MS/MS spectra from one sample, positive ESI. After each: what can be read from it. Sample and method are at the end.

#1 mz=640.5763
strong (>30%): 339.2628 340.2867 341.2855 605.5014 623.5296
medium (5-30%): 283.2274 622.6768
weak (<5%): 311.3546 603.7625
Tentative composition C39H76NO5+. The selected precursor is its M+2 isotope peak. Retention time: 23.2 min.

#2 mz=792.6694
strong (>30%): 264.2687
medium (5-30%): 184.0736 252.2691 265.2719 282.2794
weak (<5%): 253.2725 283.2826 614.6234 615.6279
Tentatively the lipid HexCer 42:2;O2 (C48H91NO8, [M+H-H2O]+). Retention time: 23.3 min.
Peak formulas, by exact mass: 282.2794 C18H36NO+; 264.2687 C18H34N+; 252.2691 C17H34N+; 184.0736 C9H12O4+•

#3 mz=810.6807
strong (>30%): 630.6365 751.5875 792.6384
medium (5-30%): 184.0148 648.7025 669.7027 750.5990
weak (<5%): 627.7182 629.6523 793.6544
Composition C48H92NO8+; not identified further. A better scan would help confirm this. Much of the strong signal is not assigned to this ion. Retention time: 23.3 min.

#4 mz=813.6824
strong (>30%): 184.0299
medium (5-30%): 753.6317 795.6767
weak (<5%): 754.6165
Tentatively the lipid SM 42:2;O2 (C47H93N2O6P, [M+H]+). A better scan would help confirm this. Retention time: 23.4 min.

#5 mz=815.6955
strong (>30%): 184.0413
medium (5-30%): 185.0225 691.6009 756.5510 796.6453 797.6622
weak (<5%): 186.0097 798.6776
Tentative composition C47H96N2O6P+. A better scan would help confirm this. Retention time: 23.4 min.

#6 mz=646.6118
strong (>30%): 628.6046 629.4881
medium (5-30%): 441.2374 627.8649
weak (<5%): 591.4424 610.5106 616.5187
Probably Cer 42:3;O2, C42H79NO3, as [M+H]+. Retention time: 23.5 min.
Peak formulas, by exact mass: 628.6046 C42H78NO2+ loss of H2O

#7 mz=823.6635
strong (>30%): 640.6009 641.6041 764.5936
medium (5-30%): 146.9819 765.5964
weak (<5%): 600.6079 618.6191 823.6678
Likely formula C46H93N2O6P ([M+Na]+, ion C46H93N2NaO6P+). Retention time: 23.5 min.
Peak formulas, by exact mass: 823.6678 precursor; 764.5936 C43H84NNaO6P+ loss of C3H9N; 146.9819 C2H5NaO4P+

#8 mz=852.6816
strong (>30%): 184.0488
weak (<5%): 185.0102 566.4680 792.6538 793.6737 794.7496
Composition C50H95NO7P+; not identified further. A better scan would help confirm this. Retention time: 23.7 min.

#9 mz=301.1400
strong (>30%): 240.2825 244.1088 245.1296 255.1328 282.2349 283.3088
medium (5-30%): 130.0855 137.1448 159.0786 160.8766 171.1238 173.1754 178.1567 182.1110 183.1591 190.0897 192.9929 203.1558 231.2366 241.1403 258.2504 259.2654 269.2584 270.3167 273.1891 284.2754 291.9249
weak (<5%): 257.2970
Tentative composition C16H22NaO4+. A better scan would help confirm this. Retention time: 23.8 min.

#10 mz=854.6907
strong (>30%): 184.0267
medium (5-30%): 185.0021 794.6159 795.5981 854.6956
Tentative composition C50H95NO7P+. The selected precursor is its M+2 isotope peak. Retention time: 23.8 min.

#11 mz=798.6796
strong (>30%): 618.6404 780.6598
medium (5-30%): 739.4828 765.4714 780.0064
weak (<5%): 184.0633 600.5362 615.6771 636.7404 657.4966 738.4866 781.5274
Tentative composition C47H92NO8+. Retention time: 23.8 min.

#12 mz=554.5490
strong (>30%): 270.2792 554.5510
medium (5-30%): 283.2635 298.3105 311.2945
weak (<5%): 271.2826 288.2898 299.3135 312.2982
Tentative composition C35H72NO3+. A better scan would help confirm this. Retention time: 23.9 min.
Peak formulas, by exact mass: 554.5510 precursor; 311.2945 C20H39O2+; 298.3105 C19H40NO+; 288.2898 C17H38NO2+; 283.2635 C18H35O2+; 270.2792 C17H36NO+

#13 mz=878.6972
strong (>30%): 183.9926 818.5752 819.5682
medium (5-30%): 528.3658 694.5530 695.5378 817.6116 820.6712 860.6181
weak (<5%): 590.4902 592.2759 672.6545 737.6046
Tentative composition C52H97NO7P+. A better scan would help confirm this. Retention time: 23.9 min.

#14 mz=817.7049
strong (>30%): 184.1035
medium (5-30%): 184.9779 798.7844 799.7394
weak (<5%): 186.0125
Tentative composition C47H96N2O6P+. The selected precursor is its M+2 isotope peak. Retention time: 24.0 min.

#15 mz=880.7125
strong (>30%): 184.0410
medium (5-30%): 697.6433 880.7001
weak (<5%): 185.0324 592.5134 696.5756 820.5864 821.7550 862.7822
Tentative composition C52H99NO7P+. Retention time: 24.0 min.

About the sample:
Organism or sample type: Homo sapiens
This injection: method: LC-MS positive mode, Orbitrap Velos, CSH column; material: plasma; extract: modified Folch chloroform/methanol
Study: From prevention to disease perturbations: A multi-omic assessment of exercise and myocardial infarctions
